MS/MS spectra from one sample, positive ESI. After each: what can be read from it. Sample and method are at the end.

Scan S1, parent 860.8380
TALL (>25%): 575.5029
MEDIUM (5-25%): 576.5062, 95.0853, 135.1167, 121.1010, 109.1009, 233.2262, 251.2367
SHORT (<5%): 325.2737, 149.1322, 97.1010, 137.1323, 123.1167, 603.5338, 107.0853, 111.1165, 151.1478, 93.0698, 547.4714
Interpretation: Low-mass fragments fit 135.1167 C10H15+, 121.1010 C9H13+, 109.1009 C8H13+, 95.0853 C7H11+. No formula scored well. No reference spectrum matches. The spectrum may be mixed. It comes off at 21.0 min. Energy setting: 30.

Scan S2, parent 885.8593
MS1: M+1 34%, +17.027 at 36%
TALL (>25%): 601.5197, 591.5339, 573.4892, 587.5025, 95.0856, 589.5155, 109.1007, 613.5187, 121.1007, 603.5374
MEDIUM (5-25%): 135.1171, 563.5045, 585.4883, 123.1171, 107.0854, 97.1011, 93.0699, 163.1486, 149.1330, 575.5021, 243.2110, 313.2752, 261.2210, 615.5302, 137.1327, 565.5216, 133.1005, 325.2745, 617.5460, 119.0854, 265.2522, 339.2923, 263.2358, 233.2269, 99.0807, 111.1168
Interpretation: Low-mass fragments fit 137.1327 C10H17+, 133.1005 C10H13+, 123.1171 C9H15+, 121.1007 C9H13+, 119.0854 C9H11+, 111.1168 C8H15+, 109.1007 C8H13+, 107.0854 C8H11+, 99.0807 C6H11O+, 97.1011 C7H13+, 95.0856 C7H11+, 93.0699 C7H9+. No formula scored well. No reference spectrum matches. It comes off at 21.0 min. Energy setting: 30.

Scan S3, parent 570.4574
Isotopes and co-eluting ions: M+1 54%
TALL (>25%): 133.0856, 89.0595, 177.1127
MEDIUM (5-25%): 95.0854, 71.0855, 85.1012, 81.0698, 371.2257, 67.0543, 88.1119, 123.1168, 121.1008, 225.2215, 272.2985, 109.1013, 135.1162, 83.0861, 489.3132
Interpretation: Ion C29H64NO9+, likely [M+NH4]+ of C29H60O9; structure open. Likely class: Organooxygen compounds. A better scan would help confirm this. It comes off at 21.0 min. Energy setting: 30.
Fragment ions: 67.0543 C5H7+ | 71.0855 C5H11+ | 81.0698 C6H9+ | 83.0861 C6H11+ | 85.1012 C6H13+ | 89.0595 C4H9O2+ | 95.0854 C7H11+ | 109.1013 C8H13+ | 121.1008 C9H13+ | 123.1168 C9H15+ | 133.0856 C6H13O3+ | 135.1162 C10H15+ | 177.1127 C8H17O4+ | 225.2215 C15H29O+
Ranked candidates for C29H60O9 [M+NH4]+: 0.29 CCCCCCCCCCCCCOCCOCCOCCOCCOCCOCCOCCOCCO | 0.04 CC(C)CCCCCCCCCCOCCOCCOCCOCCOCCOCCOCCOCCO | 0.03 CCCCCCCCCCCCOCC(C)OCCOCCOCCOCCOCCOCCOCCO | 0.64 not listed

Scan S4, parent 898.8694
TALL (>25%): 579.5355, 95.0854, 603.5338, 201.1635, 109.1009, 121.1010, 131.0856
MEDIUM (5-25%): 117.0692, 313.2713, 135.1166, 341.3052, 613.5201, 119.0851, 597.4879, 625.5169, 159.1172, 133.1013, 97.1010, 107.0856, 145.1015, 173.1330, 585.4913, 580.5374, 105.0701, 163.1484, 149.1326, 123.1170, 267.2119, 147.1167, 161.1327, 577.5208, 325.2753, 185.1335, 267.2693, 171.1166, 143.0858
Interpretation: Low-mass fragments fit 171.1166 C13H15+, 149.1326 C11H17+, 147.1167 C11H15+, 135.1166 C10H15+, 133.1013 C10H13+, 131.0856 C10H11+, 123.1170 C9H15+, 121.1010 C9H13+, 119.0851 C9H11+, 109.1009 C8H13+, 107.0856 C8H11+, 105.0701 C8H9+, 97.1010 C7H13+, 95.0854 C7H11+. No formula scored well. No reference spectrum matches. The spectrum may be mixed. It comes off at 21.0 min. Energy setting: 30.

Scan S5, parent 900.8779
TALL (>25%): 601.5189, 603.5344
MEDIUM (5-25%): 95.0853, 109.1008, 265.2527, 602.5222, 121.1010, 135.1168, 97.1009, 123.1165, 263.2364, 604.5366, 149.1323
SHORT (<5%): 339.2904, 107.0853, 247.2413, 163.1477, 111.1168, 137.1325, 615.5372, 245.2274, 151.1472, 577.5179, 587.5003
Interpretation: Low-mass fragments fit 149.1323 C11H17+, 135.1168 C10H15+, 123.1165 C9H15+, 121.1010 C9H13+, 109.1008 C8H13+, 97.1009 C7H13+, 95.0853 C7H11+. No formula scored well. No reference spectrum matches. The spectrum may be mixed. It comes off at 21.0 min. Energy setting: 30.

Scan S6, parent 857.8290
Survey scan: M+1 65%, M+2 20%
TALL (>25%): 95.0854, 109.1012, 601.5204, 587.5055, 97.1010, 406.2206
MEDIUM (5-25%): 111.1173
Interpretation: Low-mass fragments fit 109.1012 C8H13+, 97.1010 C7H13+, 95.0854 C7H11+. No formula scored well. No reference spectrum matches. It comes off at 21.0 min. Energy setting: 30.

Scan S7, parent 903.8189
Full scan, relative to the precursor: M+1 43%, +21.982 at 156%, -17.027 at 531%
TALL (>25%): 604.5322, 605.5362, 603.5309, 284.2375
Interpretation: Tentative composition C57H108NO6+. The selected precursor is its M+1 isotope peak. It comes off at 21.0 min. Energy setting: 30.

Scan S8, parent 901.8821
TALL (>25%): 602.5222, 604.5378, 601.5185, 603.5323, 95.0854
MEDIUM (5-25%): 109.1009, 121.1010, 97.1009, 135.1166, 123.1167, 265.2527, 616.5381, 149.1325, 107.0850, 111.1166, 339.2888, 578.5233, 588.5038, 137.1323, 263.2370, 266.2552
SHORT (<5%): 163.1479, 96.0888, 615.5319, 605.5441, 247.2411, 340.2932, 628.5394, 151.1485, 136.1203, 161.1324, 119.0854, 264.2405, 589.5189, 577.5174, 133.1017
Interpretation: Low-mass fragments fit 149.1325 C11H17+, 137.1323 C10H17+, 135.1166 C10H15+, 123.1167 C9H15+, 121.1010 C9H13+, 111.1166 C8H15+, 109.1009 C8H13+, 107.0850 C8H11+, 97.1009 C7H13+, 95.0854 C7H11+. No formula scored well. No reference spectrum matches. The spectrum may be mixed. It comes off at 21.0 min. Energy setting: 30.

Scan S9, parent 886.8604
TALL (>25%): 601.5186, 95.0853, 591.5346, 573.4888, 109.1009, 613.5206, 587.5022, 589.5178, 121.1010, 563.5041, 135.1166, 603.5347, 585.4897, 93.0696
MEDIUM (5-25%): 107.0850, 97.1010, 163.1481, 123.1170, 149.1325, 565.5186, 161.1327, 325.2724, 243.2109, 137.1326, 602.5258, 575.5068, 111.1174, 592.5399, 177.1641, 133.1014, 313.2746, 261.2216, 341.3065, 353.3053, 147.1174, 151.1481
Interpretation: Low-mass fragments fit 163.1481 C12H19+, 151.1481 C11H19+, 149.1325 C11H17+, 137.1326 C10H17+, 135.1166 C10H15+, 133.1014 C10H13+, 123.1170 C9H15+, 121.1010 C9H13+, 109.1009 C8H13+, 107.0850 C8H11+, 97.1010 C7H13+, 95.0853 C7H11+, 93.0696 C7H9+. No formula scored well. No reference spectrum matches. The spectrum may be mixed. It comes off at 21.0 min. Energy setting: 30.

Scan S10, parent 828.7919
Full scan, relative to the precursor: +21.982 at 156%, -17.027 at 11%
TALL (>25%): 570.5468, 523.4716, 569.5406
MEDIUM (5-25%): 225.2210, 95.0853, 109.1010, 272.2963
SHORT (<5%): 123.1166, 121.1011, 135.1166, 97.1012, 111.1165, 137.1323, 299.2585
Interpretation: Low-mass fragments fit 109.1010 C8H13+, 95.0853 C7H11+. No formula scored well. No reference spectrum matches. It comes off at 21.0 min. Energy setting: 30.

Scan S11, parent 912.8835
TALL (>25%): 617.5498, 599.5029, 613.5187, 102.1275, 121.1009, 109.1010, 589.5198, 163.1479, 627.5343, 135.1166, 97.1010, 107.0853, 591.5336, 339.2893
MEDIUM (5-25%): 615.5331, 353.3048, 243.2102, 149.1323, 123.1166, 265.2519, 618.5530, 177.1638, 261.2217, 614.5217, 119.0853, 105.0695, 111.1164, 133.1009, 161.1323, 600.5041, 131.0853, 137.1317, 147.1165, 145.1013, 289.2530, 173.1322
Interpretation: Low-mass fragments fit 173.1322 C13H17+, 163.1479 C12H19+, 161.1323 C12H17+, 149.1323 C11H17+, 147.1165 C11H15+, 145.1013 C11H13+, 135.1166 C10H15+, 133.1009 C10H13+, 131.0853 C10H11+, 123.1166 C9H15+, 121.1009 C9H13+, 119.0853 C9H11+, 111.1164 C8H15+, 109.1010 C8H13+, 107.0853 C8H11+, 105.0695 C8H9+, 102.1275 C6H16N+, 97.1010 C7H13+. No formula scored well. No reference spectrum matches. The spectrum may be mixed. It comes off at 21.0 min. Energy setting: 30.

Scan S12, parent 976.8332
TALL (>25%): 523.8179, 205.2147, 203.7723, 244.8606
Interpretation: Tentative composition C63H110NO6+. Much of the strong signal is not assigned to this ion. It comes off at 21.0 min. Energy setting: 30.

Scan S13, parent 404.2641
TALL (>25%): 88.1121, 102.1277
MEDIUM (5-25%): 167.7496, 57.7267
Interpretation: Tentative composition C20H38NO7+. A better scan would help confirm this. It comes off at 21.0 min. Energy setting: 30.
Fragment ions: 88.1121 C5H14N+ | 102.1277 C6H16N+

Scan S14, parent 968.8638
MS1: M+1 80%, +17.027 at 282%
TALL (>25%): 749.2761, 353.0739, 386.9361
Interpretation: Tentative composition C62H114NO6+. Much of the strong signal is not assigned to this ion. It comes off at 21.0 min. Energy setting: 30.

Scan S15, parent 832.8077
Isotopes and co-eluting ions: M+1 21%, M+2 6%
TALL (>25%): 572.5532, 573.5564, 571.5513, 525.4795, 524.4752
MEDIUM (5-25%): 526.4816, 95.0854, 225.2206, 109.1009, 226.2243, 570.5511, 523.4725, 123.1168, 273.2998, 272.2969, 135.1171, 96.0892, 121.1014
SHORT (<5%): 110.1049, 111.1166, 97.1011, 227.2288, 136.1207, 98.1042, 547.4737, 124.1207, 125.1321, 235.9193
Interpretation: Low-mass fragments fit 123.1168 C9H15+, 121.1014 C9H13+, 109.1009 C8H13+, 95.0854 C7H11+. No formula scored well. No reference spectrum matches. It comes off at 21.0 min. Energy setting: 30.

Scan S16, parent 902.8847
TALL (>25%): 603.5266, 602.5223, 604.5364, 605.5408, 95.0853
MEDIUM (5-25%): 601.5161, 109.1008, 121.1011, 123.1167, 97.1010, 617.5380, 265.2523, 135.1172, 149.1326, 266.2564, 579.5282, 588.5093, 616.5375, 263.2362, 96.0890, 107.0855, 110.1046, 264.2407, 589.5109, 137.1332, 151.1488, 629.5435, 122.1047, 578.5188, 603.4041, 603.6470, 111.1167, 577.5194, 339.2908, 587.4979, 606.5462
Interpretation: Low-mass fragments fit 149.1326 C11H17+, 123.1167 C9H15+, 121.1011 C9H13+, 111.1167 C8H15+, 109.1008 C8H13+, 107.0855 C8H11+, 97.1010 C7H13+, 95.0853 C7H11+. No formula scored well. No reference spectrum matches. The spectrum may be mixed. It comes off at 21.0 min. Energy setting: 30.

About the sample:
Sample origin: Caenorhabditis elegans
Acquired on: Thermo Orbitrap ID-X Tribrid
Study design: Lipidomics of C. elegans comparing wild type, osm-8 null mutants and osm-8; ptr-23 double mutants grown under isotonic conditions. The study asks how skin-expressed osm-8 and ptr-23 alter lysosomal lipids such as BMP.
Sample: time: day 1 adult; medium: NGM plates with OP50, 51 mM NaCl; genotype: osm-8(dr170) mutant; material: whole worms (day 1 adults); method: positive mode lipidomics, C18
Dataset: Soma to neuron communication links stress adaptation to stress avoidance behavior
